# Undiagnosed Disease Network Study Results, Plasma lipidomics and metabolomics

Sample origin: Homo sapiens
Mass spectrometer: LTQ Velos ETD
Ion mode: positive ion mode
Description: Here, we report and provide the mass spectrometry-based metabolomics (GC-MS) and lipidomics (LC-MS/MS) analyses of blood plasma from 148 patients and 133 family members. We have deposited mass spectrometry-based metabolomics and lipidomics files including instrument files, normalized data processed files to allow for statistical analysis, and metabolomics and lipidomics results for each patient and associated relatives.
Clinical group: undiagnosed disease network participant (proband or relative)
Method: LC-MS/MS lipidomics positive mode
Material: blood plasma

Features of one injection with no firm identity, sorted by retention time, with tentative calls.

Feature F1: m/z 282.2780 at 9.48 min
95.0853 7 C7H11+
97.1010 12 C7H13+
109.1011 7 C8H13+
111.1168 9 C8H15+
114.0913 10 C6H12NO+
121.1012 6 C9H13+
128.1070 9 C7H14NO+
135.1170 11 C10H15+
142.1228 6 C8H16NO+
149.1326 10 C11H17+
163.1482 7
247.2423 35 C18H31+ (loss of H2O + NH3)
265.2527 31 C18H33O+ (loss of NH3)
282.2792 100 C18H36NO+ (precursor)
A weak lead: FA 18:1 amide, C18H35NO, [M+H]+. Confidence 0.50.

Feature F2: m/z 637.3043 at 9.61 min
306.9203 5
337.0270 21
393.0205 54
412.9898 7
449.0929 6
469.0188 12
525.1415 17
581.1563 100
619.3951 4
Ion formula probably C33H51O8P2+. This scan alone may not settle the call.

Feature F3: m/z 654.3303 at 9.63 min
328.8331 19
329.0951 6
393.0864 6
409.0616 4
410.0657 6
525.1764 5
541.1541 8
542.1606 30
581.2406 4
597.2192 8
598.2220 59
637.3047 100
Ion formula probably C33H54NO8P2+. The call may need more than this one scan.

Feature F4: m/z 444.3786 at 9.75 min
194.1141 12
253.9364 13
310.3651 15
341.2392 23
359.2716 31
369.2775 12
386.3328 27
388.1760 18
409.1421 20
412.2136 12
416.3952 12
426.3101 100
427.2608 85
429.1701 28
Reads as siloxane background ion. This scan alone may not settle the call. Confidence 0.93.

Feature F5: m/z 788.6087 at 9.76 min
97.1009 8 C7H13+
111.1166 5 C8H15+
117.0908 14 C6H13O2+
131.0700 5 C6H11O3+
133.0857 100 C6H13O3+
175.0961 4 C8H15O4+
177.1119 34 C8H17O4+
184.0732 6
221.1383 6 C10H21O5+
313.3105 5 C20H41O2+
788.6086 4 C40H86NO13+ (precursor)
[M+NH4]+ of C40H82O13; a weak lead is CCCCCCCCCCCCCCCCOCCOCCOCCOCCOCCOCCOCCOCCOCCOCCOCCOCCO or something close to it. Likely class: Organooxygen compounds. Confidence 0.58.
Ranked candidates for C40H82O13 [M+NH4]+: CCCCCCCCCCCCCCCCOCCOCCOCCOCCOCCOCCOCCOCCOCCOCCOCCOCCO 58%; CCCCCCCCC(CCCCCC)COCCOCCOCCOCCOCCOCCOCCOCCOCCOCCOCCOCCO 4%; something else 38%

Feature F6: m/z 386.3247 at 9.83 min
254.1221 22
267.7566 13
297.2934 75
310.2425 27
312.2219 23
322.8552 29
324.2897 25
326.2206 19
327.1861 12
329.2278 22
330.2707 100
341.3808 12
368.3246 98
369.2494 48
Ion formula probably C22H44NO4+.

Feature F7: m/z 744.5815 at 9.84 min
97.1009 8 C7H13+
111.1166 5 C8H15+
117.0908 12 C6H13O2+
131.0702 5 C6H11O3+
133.0858 100 C6H13O3+
177.1120 36 C8H17O4+
184.0733 4
221.1383 7 C10H21O5+
313.3098 6 C20H41O2+
[M+NH4]+ of C38H78O12; a weak lead is CCCCCCCCCCCCCCCCOCCOCCOCCOCCOCCOCCOCCOCCOCCOCCOCCO or something close to it. Likely class: Organooxygen compounds. Confidence 0.62.
Ranked candidates for C38H78O12 [M+NH4]+: CCCCCCCCCCCCCCCCOCCOCCOCCOCCOCCOCCOCCOCCOCCOCCOCCO 62%; something else 38%

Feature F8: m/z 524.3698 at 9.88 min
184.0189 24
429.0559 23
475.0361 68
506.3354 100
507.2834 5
Ion formula probably C26H55NO7P+. This scan alone may not settle the call. Some main peaks are unassigned, so the spectrum may be mixed.

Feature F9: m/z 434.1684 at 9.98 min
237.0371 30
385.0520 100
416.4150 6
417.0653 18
Ion formula probably C22H26F2N3O2S+. This scan alone may not settle the call. Some main peaks are unassigned, so the spectrum may be mixed.

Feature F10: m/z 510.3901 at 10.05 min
104.0126 100
184.0510 30
237.1280 11
424.9823 6
433.3152 16
446.5346 6
450.2497 19
451.2372 25
452.2060 12
464.3537 7
474.4916 6
491.6899 12
492.3812 68 C26H55NO5P+ (loss of H2O)
493.3801 74
Ion formula probably C26H57NO6P+. Confidence 0.54.

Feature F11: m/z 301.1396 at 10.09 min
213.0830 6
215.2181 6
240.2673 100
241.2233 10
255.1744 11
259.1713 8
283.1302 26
Ion formula probably C16H22NaO4+. This scan alone may not settle the call.

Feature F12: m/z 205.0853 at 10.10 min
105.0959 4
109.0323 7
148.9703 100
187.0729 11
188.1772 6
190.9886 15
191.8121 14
Ion formula probably C12H13O3+. This scan alone may not settle the call. Some main peaks are unassigned, so the spectrum may be mixed.

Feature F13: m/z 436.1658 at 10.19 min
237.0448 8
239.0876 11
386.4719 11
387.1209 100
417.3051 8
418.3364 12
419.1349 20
Ion formula probably C24H23FN3O4+.

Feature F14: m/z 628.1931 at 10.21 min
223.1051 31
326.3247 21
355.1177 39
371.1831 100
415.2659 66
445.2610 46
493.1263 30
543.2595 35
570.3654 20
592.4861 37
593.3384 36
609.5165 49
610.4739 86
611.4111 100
Reads as siloxane background ion. This scan alone may not settle the call. Confidence 0.93.

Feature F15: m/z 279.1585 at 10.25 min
149.0231 100 C8H5O3+
[M+H]+ of C16H22O4; a weak lead is Dibutyl phthalate, CCCCOC(=O)c1ccccc1C(=O)OCCCC or something close to it. Likely class: Benzene and substituted derivatives. Confidence 0.52.
Ranked candidates for C16H22O4 [M+H]+: Dibutyl phthalate, CCCCOC(=O)c1ccccc1C(=O)OCCCC 52%; Diisobutyl phthalate, CC(C)COC(=O)c1ccccc1C(=O)OCC(C)C 7%; MEHP, CCCCC(CC)COC(=O)c1ccccc1C(=O)O 5%; something else 36%
